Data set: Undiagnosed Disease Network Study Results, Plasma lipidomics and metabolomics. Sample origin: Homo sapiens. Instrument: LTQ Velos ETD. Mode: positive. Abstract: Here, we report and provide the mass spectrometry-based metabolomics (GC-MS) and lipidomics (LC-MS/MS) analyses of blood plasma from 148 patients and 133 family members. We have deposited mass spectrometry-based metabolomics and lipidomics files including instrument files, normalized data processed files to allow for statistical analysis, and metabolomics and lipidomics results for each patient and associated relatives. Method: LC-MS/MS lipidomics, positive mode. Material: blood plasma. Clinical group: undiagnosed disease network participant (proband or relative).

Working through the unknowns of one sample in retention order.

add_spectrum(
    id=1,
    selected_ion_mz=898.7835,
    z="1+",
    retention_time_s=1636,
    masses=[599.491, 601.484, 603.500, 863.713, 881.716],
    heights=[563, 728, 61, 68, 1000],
    assignment=["C38H65NO4+•", "C38H65O5+", "C38H67O5+", "", ""]
)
Tentative composition C57H104NO6+. Confidence 0.79.

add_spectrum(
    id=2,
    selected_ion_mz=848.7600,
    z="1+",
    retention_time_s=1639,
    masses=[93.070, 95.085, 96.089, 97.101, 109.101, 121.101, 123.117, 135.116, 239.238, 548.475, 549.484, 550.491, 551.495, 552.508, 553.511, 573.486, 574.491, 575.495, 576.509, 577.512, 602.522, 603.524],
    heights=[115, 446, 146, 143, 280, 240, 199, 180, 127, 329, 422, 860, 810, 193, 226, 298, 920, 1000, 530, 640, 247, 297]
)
The ion is C53H100NO6+. What was isolated is the M+2 isotope of that ion.

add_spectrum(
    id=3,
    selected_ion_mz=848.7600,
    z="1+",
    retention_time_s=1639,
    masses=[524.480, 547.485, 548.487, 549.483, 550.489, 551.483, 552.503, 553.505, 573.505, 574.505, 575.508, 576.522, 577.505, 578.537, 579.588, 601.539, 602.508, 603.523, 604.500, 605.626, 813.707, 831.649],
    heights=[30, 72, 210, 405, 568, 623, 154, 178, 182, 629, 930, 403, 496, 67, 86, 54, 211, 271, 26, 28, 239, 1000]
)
The ion is C53H100NO6+. What was isolated is the M+2 isotope of that ion.

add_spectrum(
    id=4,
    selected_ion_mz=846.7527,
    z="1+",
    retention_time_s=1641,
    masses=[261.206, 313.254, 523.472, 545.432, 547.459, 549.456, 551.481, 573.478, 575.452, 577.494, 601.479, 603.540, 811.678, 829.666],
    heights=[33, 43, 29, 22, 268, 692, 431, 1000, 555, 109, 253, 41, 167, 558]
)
Tentative composition C53H100NO6+.

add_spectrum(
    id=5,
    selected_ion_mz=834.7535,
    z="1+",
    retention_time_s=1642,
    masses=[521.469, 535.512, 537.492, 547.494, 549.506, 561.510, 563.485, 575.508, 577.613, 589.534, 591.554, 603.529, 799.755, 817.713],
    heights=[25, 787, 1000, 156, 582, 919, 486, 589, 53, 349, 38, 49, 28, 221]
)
The ion is C52H100NO6+. This scan alone may not settle the call.

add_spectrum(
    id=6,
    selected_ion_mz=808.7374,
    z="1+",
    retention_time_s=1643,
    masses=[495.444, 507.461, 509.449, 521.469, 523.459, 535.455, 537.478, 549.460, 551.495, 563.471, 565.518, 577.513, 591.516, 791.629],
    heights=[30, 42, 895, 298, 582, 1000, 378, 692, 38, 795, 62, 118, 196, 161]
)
Tentative composition C50H98NO6+. This scan alone may not settle the call.

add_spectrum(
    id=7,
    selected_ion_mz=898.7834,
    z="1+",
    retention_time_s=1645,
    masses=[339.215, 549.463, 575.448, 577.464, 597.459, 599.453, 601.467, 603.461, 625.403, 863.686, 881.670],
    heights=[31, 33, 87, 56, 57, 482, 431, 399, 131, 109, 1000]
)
Tentative composition C57H104NO6+. This scan alone may not settle the call.

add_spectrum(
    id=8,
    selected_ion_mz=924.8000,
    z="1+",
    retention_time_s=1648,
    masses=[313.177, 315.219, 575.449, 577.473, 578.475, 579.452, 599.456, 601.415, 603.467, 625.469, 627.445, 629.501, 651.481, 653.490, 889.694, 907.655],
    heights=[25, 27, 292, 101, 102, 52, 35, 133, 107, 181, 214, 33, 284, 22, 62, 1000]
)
The ion is C59H106NO6+. This scan alone may not settle the call. Much of the strong signal is not assigned to this ion.
